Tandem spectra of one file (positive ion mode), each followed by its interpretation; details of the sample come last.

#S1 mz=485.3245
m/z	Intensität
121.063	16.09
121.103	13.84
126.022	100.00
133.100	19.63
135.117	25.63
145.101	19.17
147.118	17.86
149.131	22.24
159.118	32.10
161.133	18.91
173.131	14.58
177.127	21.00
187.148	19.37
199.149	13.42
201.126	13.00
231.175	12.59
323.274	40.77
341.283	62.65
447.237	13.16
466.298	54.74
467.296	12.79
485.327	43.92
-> Fragments with one fitting formula: 161.133 C12H17+, 145.101 C11H13+, 135.117 C10H15+, 133.100 C10H13+. Eluted at 362 s.

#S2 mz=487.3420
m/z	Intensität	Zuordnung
119.085	8.97	C9H11+
121.101	7.67	C9H13+
135.117	5.75	C10H15+
147.118	5.89
159.117	7.33	C12H15+
161.133	5.87	C12H17+
173.132	9.39	C13H17+
186.139	5.75
187.147	9.28	C14H19+
214.171	7.71
215.178	6.60	C16H23+
227.178	6.18	C17H23+
229.195	100.00	C17H25+
230.198	18.82
241.195	22.57	C18H25+
242.197	5.31
245.190	10.94	C17H25O+
247.205	26.32	C17H27O+
248.207	5.51
257.190	5.67	C18H25O+
259.206	7.14	C18H27O+
423.324	13.31	C29H43O2+ (loss of CH2O2 + H2O)
-> Likely formula C30H46O5 ([M+H]+, ion C30H47O5+). Eluted at 449 s.

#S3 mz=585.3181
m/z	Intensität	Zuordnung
109.101	3.77
144.104	10.22
148.004	100.00	C2H7NNaO3S+
149.998	4.72	C5H5NNaOS+
152.071	3.80
297.125	3.51
316.224	15.52	C18H31NNaO2+
317.229	5.58
339.268	3.22
353.246	4.55
400.249	7.48
401.232	16.64
402.235	7.51
424.212	10.71	C20H35NNaO5S+
425.216	8.29
456.236	13.56
463.245	3.94
488.281	23.43
489.290	5.58
526.242	21.50	C24H41NNaO8S+ (loss of C3H9N)
527.250	4.55
585.319	69.19	C27H50N2NaO8S+ (precursor)
-> Ion formula probably C27H50N2NaO8S+. Eluted at 317 s.
Chance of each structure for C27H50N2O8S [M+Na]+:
C[N+](C)(C)CC(CC(=O)[O-])OC(=O)CCCCCCCC=CCCCCCCCC(=O)NCCS(=O)(=O)O (in silico): 0.15
none of these: 0.85

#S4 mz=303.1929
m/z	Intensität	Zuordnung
79.054	15.20	C6H7+
81.070	12.03	C6H9+
91.054	13.90	C7H7+
93.070	24.35	C7H9+
95.086	18.98	C7H11+
105.070	59.28	C8H9+
106.073	5.53
107.085	100.00	C8H11+
108.088	14.27
109.102	13.57	C8H13+
119.086	41.09	C9H11+
121.101	32.57	C9H13+
122.105	6.22
123.117	16.50	C9H15+
133.102	25.17	C10H13+
135.117	14.88	C10H15+
147.116	71.09	C11H15+
148.122	7.52
161.133	13.66	C12H17+
163.149	35.74	C12H19+
164.151	9.23
203.185	7.81
-> Ion formula probably C17H28NaO3+. Eluted at 423 s.

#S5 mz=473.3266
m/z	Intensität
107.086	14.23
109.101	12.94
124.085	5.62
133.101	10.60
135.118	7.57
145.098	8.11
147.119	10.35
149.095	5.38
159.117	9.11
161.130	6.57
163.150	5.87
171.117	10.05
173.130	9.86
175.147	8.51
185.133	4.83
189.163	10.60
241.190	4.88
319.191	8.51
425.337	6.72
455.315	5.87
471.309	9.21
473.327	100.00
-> The ion is C29H45O5+. Eluted at 348 s.

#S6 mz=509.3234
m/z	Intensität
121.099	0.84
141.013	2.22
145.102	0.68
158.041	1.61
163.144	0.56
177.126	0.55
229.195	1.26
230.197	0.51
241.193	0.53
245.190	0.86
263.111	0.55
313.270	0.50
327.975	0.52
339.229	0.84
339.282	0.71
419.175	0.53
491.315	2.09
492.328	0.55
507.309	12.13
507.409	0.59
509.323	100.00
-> The ion is C30H46NaO5+. Another ion of the same compound would help confirm this. Eluted at 448 s.

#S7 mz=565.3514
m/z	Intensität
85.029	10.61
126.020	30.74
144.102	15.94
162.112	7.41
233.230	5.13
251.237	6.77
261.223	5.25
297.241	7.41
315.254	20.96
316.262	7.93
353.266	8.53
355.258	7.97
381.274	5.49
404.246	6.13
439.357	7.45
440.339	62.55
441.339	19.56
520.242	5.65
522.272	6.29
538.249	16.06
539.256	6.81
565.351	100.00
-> Likely formula C27H52N2O8S ([M+H]+, ion C27H53N2O8S+). Eluted at 328 s.

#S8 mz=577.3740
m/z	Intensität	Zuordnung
107.086	10.00
119.086	9.25
121.065	11.10	C8H9O+
123.079	15.65	C8H11O+
123.116	10.43	C9H15+
147.119	9.84
149.095	16.87	C10H13O+
159.116	16.55	C12H15+
161.095	16.48	C11H13O+
207.213	9.56
217.159	9.88	C15H21O+
247.243	9.92
253.195	10.00	C19H25+
257.190	16.39	C18H25O+
259.245	10.00
365.320	35.21	C27H41+
366.322	15.60
383.330	100.00	C27H43O+
384.336	26.78
401.342	50.44
402.343	13.35
529.291	9.56
-> Ion formula probably C33H53O8+. Eluted at 446 s.
Chance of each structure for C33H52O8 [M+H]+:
1-Hydroxyvitamin D3 3-glucopyranoside, C=C1C(=CC=C2CCCC3(C)C2CCC3C(C)CCCC(C)C)CC(OC2OC(C(=O)O)C(O)C(O)C2O)CC1O: 0.18
none of these: 0.82

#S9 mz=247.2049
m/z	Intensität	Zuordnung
93.071	16.47
105.070	13.59	C8H9+
107.084	9.77
109.103	8.83
119.085	12.71	C9H11+
121.101	16.65	C9H13+
124.087	14.47
133.101	10.30	C10H13+
145.099	8.53
149.133	7.47	C11H17+ (loss of C6H10O)
157.101	16.30
159.116	17.30	C12H15+ (loss of C5H12O)
173.132	22.35	C13H17+ (loss of C4H10O)
185.133	11.12
186.141	16.71
187.147	12.94	C14H19+ (loss of C3H8O)
199.147	100.00	C15H19+ (loss of C2H8O)
200.153	7.88
214.170	54.88
215.174	16.36
229.193	29.00
230.199	7.18
-> Ion formula probably C17H27O+. Possibly formed in the source. Eluted at 448 s.

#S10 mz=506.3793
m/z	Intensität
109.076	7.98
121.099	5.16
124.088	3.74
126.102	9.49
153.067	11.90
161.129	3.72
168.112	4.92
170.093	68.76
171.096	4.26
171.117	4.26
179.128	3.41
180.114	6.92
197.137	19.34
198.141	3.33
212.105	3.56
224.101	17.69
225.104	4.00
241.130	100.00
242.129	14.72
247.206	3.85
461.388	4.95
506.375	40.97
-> Fragments with one fitting formula: 126.102 C6H12N3+, 109.076 C6H9N2+. Eluted at 396 s.

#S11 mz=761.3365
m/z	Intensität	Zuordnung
241.135	4.78
299.139	10.54	C17H19N2O3+
300.149	1.32
313.155	100.00	C18H21N2O3+
314.158	22.06
315.160	3.81
443.182	14.17	C26H25N3O4+•
444.186	5.01
461.190	12.43	C23H29N2O8+
462.195	4.06
475.168	1.83
743.330	4.99	C40H47N4O10+ (loss of H2O)
744.333	2.26
761.328	2.26
-> Likely formula C40H48N4O11 ([M+H]+, ion C40H49N4O11+). Class: Tetrapyrroles and derivatives. Eluted at 349 s.

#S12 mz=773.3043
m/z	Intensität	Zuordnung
285.126	2.23
297.123	17.36	C17H17N2O3+
298.127	4.35
311.139	20.63	C18H19N2O3+
312.144	2.85
313.154	11.01	C18H21N2O3+
368.187	2.10
455.148	1.54
473.154	5.02	C23H25N2O9+
474.158	2.90
537.246	3.48
538.255	1.89
579.266	1.69
597.270	100.00	C34H37N4O6+
598.274	44.02
599.276	9.98
600.285	1.58
639.279	4.46
755.286	9.67
756.296	4.67
757.301	1.62
773.303	41.77	C40H45N4O12+ (precursor)
-> Ion formula probably C40H45N4O12+. Class: Tetrapyrroles and derivatives. Eluted at 335 s.

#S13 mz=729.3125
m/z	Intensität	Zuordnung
297.125	19.95	C20H15N3+•
298.128	3.54
299.141	3.32
311.140	18.36	C21H17N3+•
312.142	3.14
313.157	2.99
429.165	2.29
464.180	1.89
548.335	2.03
565.240	1.96
570.286	1.78
597.271	100.00	C34H37N4O6+
598.274	35.30
599.277	8.78
600.288	1.87
711.296	4.99
712.300	2.29
727.296	2.54
729.308	8.07	C39H45N4O10+ (precursor)
-> Ion formula probably C39H45N4O10+. Another ion of the same compound would help confirm this. Eluted at 346 s.

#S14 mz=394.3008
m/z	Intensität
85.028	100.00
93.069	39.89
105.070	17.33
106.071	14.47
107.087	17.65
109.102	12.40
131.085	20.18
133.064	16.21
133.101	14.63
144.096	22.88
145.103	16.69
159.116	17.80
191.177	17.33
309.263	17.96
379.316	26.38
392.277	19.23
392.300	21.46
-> Fragments with one fitting formula: 159.116 C12H15+, 133.101 C10H13+, 131.085 C10H11+, 105.070 C8H9+, 93.069 C7H9+, 85.028 C4H5O2+. Eluted at 369 s.

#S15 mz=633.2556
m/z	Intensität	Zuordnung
141.017	6.16
187.086	7.40	C11H11N2O+
190.087	5.95
205.095	8.15
255.112	10.83	C15H15N2O2+
285.127	5.73	C21H17O+
286.133	7.07	C19H16N3+
287.141	8.90
297.121	6.65
299.139	100.00	C17H19N2O3+
300.144	18.27
301.124	11.15	C9H21N2O9+
301.157	7.07
327.137	9.33	C23H19O2+
427.150	13.72	C22H23N2O7+
429.161	13.18	C17H25N4O9+
457.301	5.47
515.237	5.90
529.211	6.05
533.196	5.68
583.251	6.81
633.256	30.81	C33H37N4O9+ (precursor)
-> Ion formula probably C33H37N4O9+. Eluted at 340 s.

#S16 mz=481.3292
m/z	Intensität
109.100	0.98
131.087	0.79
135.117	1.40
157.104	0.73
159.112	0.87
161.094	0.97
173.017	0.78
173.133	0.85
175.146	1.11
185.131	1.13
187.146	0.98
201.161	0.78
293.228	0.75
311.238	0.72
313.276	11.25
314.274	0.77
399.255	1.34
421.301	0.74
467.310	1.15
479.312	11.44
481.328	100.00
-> The ion is C29H46NaO4+. Another ion of the same compound would help confirm this. Eluted at 445 s.

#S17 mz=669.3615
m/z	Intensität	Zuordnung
491.307	2.88
493.330	100.00	C32H45O4+
494.332	33.33
495.342	5.07	C30H48NaO4+
511.303	6.96
529.338	2.91
547.341	3.59
669.362	32.20	C36H54NaO10+ (precursor)
-> Ion formula probably C36H54NaO10+. Eluted at 423 s.

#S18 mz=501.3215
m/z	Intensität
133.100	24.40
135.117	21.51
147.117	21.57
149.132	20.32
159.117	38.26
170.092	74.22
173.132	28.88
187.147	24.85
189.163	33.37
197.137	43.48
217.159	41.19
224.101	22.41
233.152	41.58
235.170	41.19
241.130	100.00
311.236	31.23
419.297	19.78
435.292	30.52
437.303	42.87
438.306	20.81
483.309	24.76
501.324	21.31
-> Losses from the precursor: H2O to 483.309. Fragments with one fitting formula: 173.132 C13H17+, 170.092 C7H12N3O2+, 159.117 C12H15+, 149.132 C11H17+, 147.117 C11H15+, 135.117 C10H15+. Eluted at 395 s.

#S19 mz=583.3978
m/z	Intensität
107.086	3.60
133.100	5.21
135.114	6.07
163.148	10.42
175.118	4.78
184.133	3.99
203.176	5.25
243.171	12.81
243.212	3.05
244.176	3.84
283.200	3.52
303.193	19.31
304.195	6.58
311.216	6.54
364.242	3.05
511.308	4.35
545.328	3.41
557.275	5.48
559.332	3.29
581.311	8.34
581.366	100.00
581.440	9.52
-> Ion formula probably C34H56NaO6+. A better scan would help confirm this. Some main peaks are unassigned, so the spectrum may be mixed. Eluted at 424 s.

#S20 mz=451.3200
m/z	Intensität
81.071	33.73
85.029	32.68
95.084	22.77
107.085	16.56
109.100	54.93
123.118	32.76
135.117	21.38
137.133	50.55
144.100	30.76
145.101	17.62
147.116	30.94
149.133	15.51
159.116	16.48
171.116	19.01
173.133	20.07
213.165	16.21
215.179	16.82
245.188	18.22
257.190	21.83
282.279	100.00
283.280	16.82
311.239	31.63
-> Ion formula probably C30H43O3+. Eluted at 413 s.

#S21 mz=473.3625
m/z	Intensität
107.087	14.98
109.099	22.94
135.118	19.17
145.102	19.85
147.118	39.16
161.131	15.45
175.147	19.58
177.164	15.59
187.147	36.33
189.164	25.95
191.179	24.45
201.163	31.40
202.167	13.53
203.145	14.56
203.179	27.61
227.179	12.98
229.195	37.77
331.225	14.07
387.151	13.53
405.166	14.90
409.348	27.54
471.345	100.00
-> The ion is C30H49O4+. Eluted at 423 s.

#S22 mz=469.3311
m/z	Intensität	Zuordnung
107.084	4.64	C8H11+
109.101	4.05	C8H13+
121.065	7.85	C8H9O+
121.101	4.20	C9H13+
123.079	5.58	C8H11O+
133.101	5.01	C10H13+
135.081	3.91	C9H11O+
135.118	5.73
147.115	3.99
149.096	8.86	C10H13O+
149.133	3.24	C11H17+
159.118	3.38
161.132	3.72	C12H17+
163.147	5.62	C12H19+
187.148	3.96	C14H19+
199.146	4.21
235.169	3.44	C15H23O2+
259.170	14.97
287.197	3.11
317.212	3.17
331.225	9.50	C21H31O3+
469.330	100.00	C30H45O4+ (precursor)
-> The ion is C30H45O4+. Eluted at 443 s.

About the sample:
Species: Acinonyx jubatus
Acquired on: maXis
Study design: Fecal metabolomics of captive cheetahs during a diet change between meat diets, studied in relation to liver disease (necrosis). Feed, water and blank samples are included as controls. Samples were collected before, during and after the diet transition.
Treatment: diet change to new meat diet
Health: healthy
Time: Day 7
Method: C18 positive ESI maXis
Material: feces
Title: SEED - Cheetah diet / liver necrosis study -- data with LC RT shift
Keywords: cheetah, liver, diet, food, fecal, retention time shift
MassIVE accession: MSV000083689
